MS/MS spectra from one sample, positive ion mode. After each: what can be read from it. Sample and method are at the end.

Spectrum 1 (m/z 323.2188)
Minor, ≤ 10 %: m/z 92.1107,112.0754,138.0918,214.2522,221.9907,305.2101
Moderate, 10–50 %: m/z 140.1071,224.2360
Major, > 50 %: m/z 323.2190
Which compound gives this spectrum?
The ion is C17H32NaO4+. This ion alone may not settle the call. Retention 237 s.

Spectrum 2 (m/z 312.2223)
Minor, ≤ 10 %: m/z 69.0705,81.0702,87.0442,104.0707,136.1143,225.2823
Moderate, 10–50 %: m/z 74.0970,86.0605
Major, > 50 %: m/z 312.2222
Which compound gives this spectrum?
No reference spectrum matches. No formula scored well. By mass alone: 104.0707 C4H10NO2+, 87.0442 C4H7O2+, 86.0605 C4H8NO+, 81.0702 C6H9+, 74.0970 C4H12N+, 69.0705 C5H9+. Retention 255 s.

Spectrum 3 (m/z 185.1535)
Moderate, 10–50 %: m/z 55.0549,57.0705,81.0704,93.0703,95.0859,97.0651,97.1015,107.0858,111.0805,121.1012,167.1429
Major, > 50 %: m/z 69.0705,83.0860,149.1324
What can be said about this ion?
Likely delta-Undecalactone, CCCCCCC1CCCC(=O)O1 or a close isomer (C11H20O2, [M+H]+). Retention 254 s.
Assigned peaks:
- 167.1429 C11H19O+
- 149.1324 C11H17+
- 121.1012 C9H13+
- 111.0805 C7H11O+
- 107.0858 C8H11+
- 97.1015 C7H13+
- 97.0651 C6H9O+
- 95.0859 C7H11+
- 93.0703 C7H9+
- 83.0860 C6H11+
- 81.0704 C6H9+
- 69.0705 C5H9+
- 57.0705 C4H9+
- 55.0549 C4H7+
Possible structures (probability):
- delta-Undecalactone, CCCCCCC1CCCC(=O)O1 as [M+H]+ (0.22)
- 11-hydroxyundecanoic acid, O=C(O)CCCCCCCCCCO as [M+H-H2O]+ (0.06)
- CCCCCCC1(C)CCC(=O)O1 as [M+H]+ (0.04)
- other (0.68)

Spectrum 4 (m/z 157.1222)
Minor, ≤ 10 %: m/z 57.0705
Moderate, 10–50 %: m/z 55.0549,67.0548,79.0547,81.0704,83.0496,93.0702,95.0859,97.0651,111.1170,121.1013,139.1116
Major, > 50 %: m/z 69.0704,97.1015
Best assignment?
[M+H]+ of C9H16O2; a weak lead is Delta-nonalactone, CCCCC1CCCC(=O)O1 or something close to it. Retention 258 s.
Assigned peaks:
- 139.1116 C9H15O+
- 121.1013 C9H13+
- 111.1170 C8H15+
- 97.1015 C7H13+
- 97.0651 C6H9O+
- 95.0859 C7H11+
- 93.0702 C7H9+
- 83.0496 C5H7O+
- 81.0704 C6H9+
- 79.0547 C6H7+
- 69.0704 C5H9+
- 67.0548 C5H7+
- 57.0705 C4H9+
- 55.0549 C4H7+
Possible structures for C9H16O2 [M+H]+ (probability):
- Delta-nonalactone, CCCCC1CCCC(=O)O1 (0.14)
- -Nonanolactone, CCCCCC1CCC(=O)O1 (0.14)
- 3-Methyl-4-octanolide, CCCCC1OC(=O)CC1C (0.05)
- 4-Hydroxynonenal, CCCCCC(O)C=CC=O (0.03)
- other (0.64)

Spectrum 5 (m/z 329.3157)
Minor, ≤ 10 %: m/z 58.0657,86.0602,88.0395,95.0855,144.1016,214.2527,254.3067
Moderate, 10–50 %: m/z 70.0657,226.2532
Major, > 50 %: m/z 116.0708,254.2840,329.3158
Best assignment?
[M+H]+ of C19H40N2O2; a weak lead is 2-[3-(tetradecylamino)propylamino]acetic acid, CCCCCCCCCCCCCCNCCCNCC(=O)O or something close to it. Retention 250 s.
Assigned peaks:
- 329.3158 C19H41N2O2+ precursor
- 254.2840 C17H36N+
- 226.2532 C15H32N+
- 116.0708 C5H10NO2+
- 88.0395 C3H6NO2+
- 70.0657 C4H8N+
- 58.0657 C3H8N+
Possible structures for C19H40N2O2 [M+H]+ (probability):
- 2-[3-(tetradecylamino)propylamino]acetic acid, CCCCCCCCCCCCCCNCCCNCC(=O)O (0.61)
- 2-[1-(tetradecylamino)propylamino]acetic acid, CCCCCCCCCCCCCCNC(CC)NCC(=O)O (0.04)
- other (0.35)

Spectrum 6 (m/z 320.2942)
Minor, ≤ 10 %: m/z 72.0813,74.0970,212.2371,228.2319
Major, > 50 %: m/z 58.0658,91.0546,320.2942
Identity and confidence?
Ion C21H38NO+, likely [M]+ of C21H38NO; structure open. Retention 238 s.
Assigned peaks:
- 320.2942 C21H38NO+ precursor
- 228.2319 C14H30NO+
- 212.2371 C14H30N+
- 91.0546 C7H7+
- 74.0970 C4H12N+
- 72.0813 C4H10N+
- 58.0658 C3H8N+
Possible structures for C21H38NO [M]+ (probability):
- benzyl-(2-hydroxydodecyl)-dimethylazanium, CCCCCCCCCCC(O)C[N+](C)(C)Cc1ccccc1 (0.30)
- benzyl-(3-hydroxydodecyl)-dimethylazanium, CCCCCCCCCC(O)CC[N+](C)(C)Cc1ccccc1 (0.06)
- other (0.64)

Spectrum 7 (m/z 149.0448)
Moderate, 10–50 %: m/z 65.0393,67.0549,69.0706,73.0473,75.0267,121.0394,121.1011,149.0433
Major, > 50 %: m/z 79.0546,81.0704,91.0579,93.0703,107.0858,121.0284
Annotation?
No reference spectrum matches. No formula scored well. By mass alone: 121.0394 C6H5N2O+, 79.0546 C6H7+. Retention 252 s.

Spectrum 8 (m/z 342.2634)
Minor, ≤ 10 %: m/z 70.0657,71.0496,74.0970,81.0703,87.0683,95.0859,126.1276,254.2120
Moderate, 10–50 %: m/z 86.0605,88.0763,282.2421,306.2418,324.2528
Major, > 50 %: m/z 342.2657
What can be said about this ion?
The ion is C19H36NO4+. Retention 256 s.
Assigned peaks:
- 342.2657 C19H36NO4+ precursor
- 254.2120 C15H28NO2+
- 126.1276 C8H16N+
- 95.0859 C7H11+
- 88.0763 C4H10NO+
- 86.0605 C4H8NO+
- 81.0703 C6H9+
- 74.0970 C4H12N+
- 71.0496 C4H7O+
- 70.0657 C4H8N+

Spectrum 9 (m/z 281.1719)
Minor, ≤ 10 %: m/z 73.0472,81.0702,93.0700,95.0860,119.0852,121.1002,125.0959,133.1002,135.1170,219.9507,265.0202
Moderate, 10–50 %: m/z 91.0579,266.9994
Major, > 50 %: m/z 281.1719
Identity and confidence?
The ion is C14H26NaO4+. This ion alone may not settle the call. Retention 245 s.

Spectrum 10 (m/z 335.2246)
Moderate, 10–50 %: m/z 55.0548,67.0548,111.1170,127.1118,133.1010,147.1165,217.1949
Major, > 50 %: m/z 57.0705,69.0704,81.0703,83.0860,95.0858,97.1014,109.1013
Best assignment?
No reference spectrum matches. No formula scored well. By mass alone: 133.1010 C10H13+, 127.1118 C8H15O+, 111.1170 C8H15+, 109.1013 C8H13+, 97.1014 C7H13+, 95.0858 C7H11+, 83.0860 C6H11+, 81.0703 C6H9+, 69.0704 C5H9+, 67.0548 C5H7+, 55.0548 C4H7+. Retention 246 s.

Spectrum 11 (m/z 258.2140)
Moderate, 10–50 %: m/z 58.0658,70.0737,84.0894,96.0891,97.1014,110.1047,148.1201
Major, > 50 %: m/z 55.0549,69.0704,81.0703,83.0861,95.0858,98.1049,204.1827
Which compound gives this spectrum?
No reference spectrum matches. No formula scored well. Precursor loses 3 H2O to 204.1827. Retention 232 s.

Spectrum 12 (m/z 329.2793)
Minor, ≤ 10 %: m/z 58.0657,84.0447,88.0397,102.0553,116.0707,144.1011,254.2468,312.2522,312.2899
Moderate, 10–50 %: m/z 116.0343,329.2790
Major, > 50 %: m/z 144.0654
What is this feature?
[M+H]+ of C18H36N2O3; a weak lead is CCCCCCCCCCCCCNC(CCC(N)=O)C(=O)O or something close to it. Retention 237 s.
Assigned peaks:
- 329.2790 C18H37N2O3+ precursor
- 144.0654 C6H10NO3+
- 116.0343 C4H6NO3+
Possible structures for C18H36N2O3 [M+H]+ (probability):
- CCCCCCCCCCCCCNC(CCC(N)=O)C(=O)O (0.29)
- CCCCCCCCCCCCCCNC(CC(N)=O)C(=O)O (0.25)
- other (0.46)

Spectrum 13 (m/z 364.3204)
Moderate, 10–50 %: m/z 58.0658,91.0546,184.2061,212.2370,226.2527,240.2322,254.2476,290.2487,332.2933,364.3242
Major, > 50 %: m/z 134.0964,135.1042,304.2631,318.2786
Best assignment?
Ion C23H42NO2+, likely [M]+ of C23H42NO2; structure open. Retention 245 s.
Assigned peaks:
- 364.3242 C23H42NO2+ precursor
- 290.2487 C19H32NO+
- 254.2476 C16H32NO+
- 240.2322 C15H30NO+
- 226.2527 C15H32N+
- 212.2370 C14H30N+
- 184.2061 C12H26N+
- 135.1042 C9H13N+•
- 134.0964 C9H12N+
- 91.0546 C7H7+
- 58.0658 C3H8N+
Possible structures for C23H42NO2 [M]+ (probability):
- C[N+](C)(CCCCCCCCCCCCC(O)CO)Cc1ccccc1 (in silico) (0.08)
- benzoxonium chloride, CCCCCCCCCCCC[N+](CCO)(CCO)Cc1ccccc1 (0.07)
- other (0.85)

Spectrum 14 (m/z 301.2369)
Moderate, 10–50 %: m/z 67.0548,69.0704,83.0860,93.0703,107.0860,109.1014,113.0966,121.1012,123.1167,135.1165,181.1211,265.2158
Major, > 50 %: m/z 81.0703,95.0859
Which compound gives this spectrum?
Ion C17H33O4+, likely [M+H]+ of C17H32O4; structure open. Retention 236 s.
Assigned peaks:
- 265.2158 C17H29O2+
- 135.1165 C10H15+
- 123.1167 C9H15+
- 121.1012 C9H13+
- 113.0966 C7H13O+
- 109.1014 C8H13+
- 107.0860 C8H11+
- 95.0859 C7H11+
- 93.0703 C7H9+
- 83.0860 C6H11+
- 81.0703 C6H9+
- 69.0704 C5H9+
- 67.0548 C5H7+

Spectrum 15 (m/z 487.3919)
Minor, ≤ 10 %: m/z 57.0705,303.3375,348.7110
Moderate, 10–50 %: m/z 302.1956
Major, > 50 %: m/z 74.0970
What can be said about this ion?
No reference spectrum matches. Formula candidates: C27H55N2O3S+, score 0.14. By mass alone: 74.0970 C4H12N+, 57.0705 C4H9+. Retention 249 s.

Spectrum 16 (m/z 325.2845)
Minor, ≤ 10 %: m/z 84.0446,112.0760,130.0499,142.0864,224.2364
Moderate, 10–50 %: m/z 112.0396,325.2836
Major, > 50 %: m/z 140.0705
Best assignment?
Ion C19H37N2O2+, likely [M+H]+ of C19H36N2O2; structure open. This scan alone may not settle the call. Retention 241 s.
Assigned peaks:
- 325.2836 C19H37N2O2+ precursor
- 142.0864 C7H12NO2+
- 140.0705 C7H10NO2+
- 112.0396 C5H6NO2+

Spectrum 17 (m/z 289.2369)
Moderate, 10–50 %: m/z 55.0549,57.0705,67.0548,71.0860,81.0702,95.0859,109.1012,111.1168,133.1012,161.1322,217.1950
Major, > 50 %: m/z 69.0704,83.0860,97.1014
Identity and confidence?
Ion C16H33O4+, likely [M+H]+ of C16H32O4; structure open. Retention 241 s.
Assigned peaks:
- 217.1950 C16H25+
- 133.1012 C10H13+
- 111.1168 C8H15+
- 109.1012 C8H13+
- 97.1014 C7H13+
- 95.0859 C7H11+
- 83.0860 C6H11+
- 81.0702 C6H9+
- 71.0860 C5H11+
- 69.0704 C5H9+
- 67.0548 C5H7+
- 57.0705 C4H9+
- 55.0549 C4H7+
Possible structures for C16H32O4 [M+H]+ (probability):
- 10,16-dihydroxyhexadecanoic acid, O=C(O)CCCCCCCCC(O)CCCCCCO (0.13)
- 9,16-dihydroxy-palmitic acid, O=C(O)CCCCCCCC(O)CCCCCCCO (0.05)
- 11,16-dihydroxyhexadecanoic acid, O=C(O)CCCCCCCCCC(O)CCCCCO (0.03)
- other (0.79)

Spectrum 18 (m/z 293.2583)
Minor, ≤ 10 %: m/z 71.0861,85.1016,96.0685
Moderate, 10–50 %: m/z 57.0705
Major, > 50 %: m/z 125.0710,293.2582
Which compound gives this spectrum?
Tentative composition C18H33N2O+. Retention 236 s.
Assigned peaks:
- 293.2582 C18H33N2O+ precursor
- 125.0710 C6H9N2O+
- 85.1016 C6H13+
- 71.0861 C5H11+
- 57.0705 C4H9+

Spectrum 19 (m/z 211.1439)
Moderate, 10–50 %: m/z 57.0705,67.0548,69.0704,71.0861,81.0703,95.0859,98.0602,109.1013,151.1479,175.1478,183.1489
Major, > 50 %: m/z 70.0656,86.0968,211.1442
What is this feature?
Tentative composition C11H19N2O2+. Retention 242 s.
Assigned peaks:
- 211.1442 C11H19N2O2+ precursor
- 183.1489 C10H19N2O+
- 109.1013 C8H13+
- 98.0602 C5H8NO+
- 95.0859 C7H11+
- 86.0968 C5H12N+
- 81.0703 C6H9+
- 71.0861 C5H11+
- 70.0656 C4H8N+
- 69.0704 C5H9+
- 67.0548 C5H7+
- 57.0705 C4H9+

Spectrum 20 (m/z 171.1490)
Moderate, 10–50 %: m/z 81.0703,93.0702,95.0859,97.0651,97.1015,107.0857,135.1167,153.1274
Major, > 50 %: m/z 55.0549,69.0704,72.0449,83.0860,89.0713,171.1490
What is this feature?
[M+H]+ of C9H18N2O; a weak lead is 3-Cyclohexyl-1,1-dimethylurea, CN(C)C(=O)NC1CCCCC1 or something close to it. Retention 244 s.
Assigned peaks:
- 171.1490 C9H19N2O+ precursor
- 107.0857 C8H11+
- 97.1015 C7H13+
- 97.0651 C6H9O+
- 95.0859 C7H11+
- 93.0702 C7H9+
- 89.0713 C3H9N2O+
- 83.0860 C6H11+
- 81.0703 C6H9+
- 72.0449 C3H6NO+
- 69.0704 C5H9+
- 55.0549 C4H7+
Possible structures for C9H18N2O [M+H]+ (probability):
- 3-Cyclohexyl-1,1-dimethylurea, CN(C)C(=O)NC1CCCCC1 (0.33)
- other (0.67)

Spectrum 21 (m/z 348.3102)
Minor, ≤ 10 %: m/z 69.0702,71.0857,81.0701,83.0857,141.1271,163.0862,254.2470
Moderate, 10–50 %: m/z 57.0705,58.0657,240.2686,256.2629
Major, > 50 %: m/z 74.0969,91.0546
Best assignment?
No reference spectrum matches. No formula scored well. By mass alone: 91.0546 C7H7+, 74.0969 C4H12N+. Commonly read as 91.0546 (benzyl or tropylium), though other structures fit. Retention 247 s.

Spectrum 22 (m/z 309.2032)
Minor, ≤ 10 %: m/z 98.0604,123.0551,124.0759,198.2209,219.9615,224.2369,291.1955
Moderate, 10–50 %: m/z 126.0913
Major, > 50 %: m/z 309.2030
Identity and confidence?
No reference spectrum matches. No formula scored well. By mass alone: 98.0604 C5H8NO+. Retention 233 s.

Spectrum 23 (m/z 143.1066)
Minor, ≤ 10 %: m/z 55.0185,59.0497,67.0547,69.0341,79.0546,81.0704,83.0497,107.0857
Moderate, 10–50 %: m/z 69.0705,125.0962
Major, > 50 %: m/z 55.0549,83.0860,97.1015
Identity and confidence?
[M+H]+ of C8H14O2; a weak lead is gamma-Octanolactone, CCCCC1CCC(=O)O1 or something close to it. Retention 258 s.
Assigned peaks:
- 125.0962 C8H13O+
- 107.0857 C8H11+
- 97.1015 C7H13+
- 83.0860 C6H11+
- 83.0497 C5H7O+
- 81.0704 C6H9+
- 79.0546 C6H7+
- 69.0705 C5H9+
- 69.0341 C4H5O+
- 55.0549 C4H7+
- 55.0185 C3H3O+
Possible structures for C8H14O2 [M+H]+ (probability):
- gamma-Octanolactone, CCCCC1CCC(=O)O1 (0.25)
- CCCC1CCCC(=O)O1 (0.17)
- other (0.58)

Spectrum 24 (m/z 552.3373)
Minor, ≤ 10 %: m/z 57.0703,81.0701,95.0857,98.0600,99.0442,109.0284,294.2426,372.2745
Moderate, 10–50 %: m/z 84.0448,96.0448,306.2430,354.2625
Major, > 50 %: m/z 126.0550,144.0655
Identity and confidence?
Ion C26H50NO11+, likely [M+H]+ of C26H49NO11; structure open. Retention 249 s.
Assigned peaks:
- 144.0655 C6H10NO3+
- 126.0550 C6H8NO2+
- 109.0284 C6H5O2+
- 99.0442 C5H7O2+
- 96.0448 C5H6NO+
- 84.0448 C4H6NO+
Possible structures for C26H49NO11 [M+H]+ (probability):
- CCCCCCCCCCCCCC(=O)NC1C(OC2OC(CO)C(O)C(O)C2O)OC(CO)C(O)C1O (in silico) (0.06)
- CCCCCCCCCCCCCC(=O)NC1C(O)OC(CO)C(OC2OC(CO)C(O)C(O)C2O)C1O (in silico) (0.04)
- other (0.90)

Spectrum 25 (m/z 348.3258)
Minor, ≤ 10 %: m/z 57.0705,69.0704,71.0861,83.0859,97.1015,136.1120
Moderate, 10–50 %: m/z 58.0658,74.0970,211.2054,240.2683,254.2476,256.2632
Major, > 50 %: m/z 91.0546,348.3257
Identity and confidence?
Ion C23H42NO+, likely [M]+ of C23H42NO; structure open. Class: Benzene and substituted derivatives. Retention 251 s.
Assigned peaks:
- 348.3257 C23H42NO+ precursor
- 256.2632 C16H34NO+
- 254.2476 C16H32NO+
- 240.2683 C16H34N+
- 211.2054 C14H27O+
- 136.1120 C9H14N+
- 97.1015 C7H13+
- 91.0546 C7H7+
- 83.0859 C6H11+
- 74.0970 C4H12N+
- 71.0861 C5H11+
- 69.0704 C5H9+
- 58.0658 C3H8N+
- 57.0705 C4H9+
Possible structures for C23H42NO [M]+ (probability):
- CCCCCCCCCCCCC(O)C[N+](C)(C)Cc1ccccc1 (in silico) (0.08)
- CC(O)CCCCCCCCCCCC[N+](C)(C)Cc1ccccc1 (in silico) (0.03)
- other (0.89)

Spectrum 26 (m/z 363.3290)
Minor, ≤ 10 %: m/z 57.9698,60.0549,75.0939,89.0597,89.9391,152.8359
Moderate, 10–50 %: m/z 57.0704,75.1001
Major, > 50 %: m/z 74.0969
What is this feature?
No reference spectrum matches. No formula scored well. By mass alone: 89.0597 C4H9O2+, 74.0969 C4H12N+, 57.0704 C4H9+. Retention 237 s.

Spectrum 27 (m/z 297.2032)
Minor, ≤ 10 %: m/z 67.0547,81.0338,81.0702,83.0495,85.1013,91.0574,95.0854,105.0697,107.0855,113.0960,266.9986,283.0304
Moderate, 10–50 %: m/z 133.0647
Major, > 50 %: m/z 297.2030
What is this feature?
The ion is C15H30NaO4+. This ion alone may not settle the call. Retention 238 s.

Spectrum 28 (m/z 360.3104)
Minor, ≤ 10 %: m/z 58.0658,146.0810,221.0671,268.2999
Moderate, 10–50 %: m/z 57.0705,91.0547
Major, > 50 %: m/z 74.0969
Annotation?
Tentative composition C20H42NO4+. Retention 252 s.
Assigned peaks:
- 268.2999 C18H38N+
- 91.0547 C7H7+
- 74.0969 C4H12N+
- 57.0705 C4H9+

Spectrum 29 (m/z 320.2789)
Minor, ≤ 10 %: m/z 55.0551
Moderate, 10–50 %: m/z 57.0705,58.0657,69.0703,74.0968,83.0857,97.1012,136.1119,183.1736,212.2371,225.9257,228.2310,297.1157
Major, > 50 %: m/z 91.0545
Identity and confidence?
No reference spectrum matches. Formula candidates: C17H38NO4+, score 0.77. If C17H38NO4+: fragments: 212.2371 C14H30N+, 97.1012 C7H13+, 91.0545 C7H7+, 83.0857 C6H11+, 69.0703 C5H9+, 57.0705 C4H9+, 55.0551 C4H7+. Retention 232 s.

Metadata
Organism or sample type: Streptomyces sp.
Acquired on: Q Exactive HF
Dataset: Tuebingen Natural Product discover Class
Tags: Natural compounds, Streptomyces
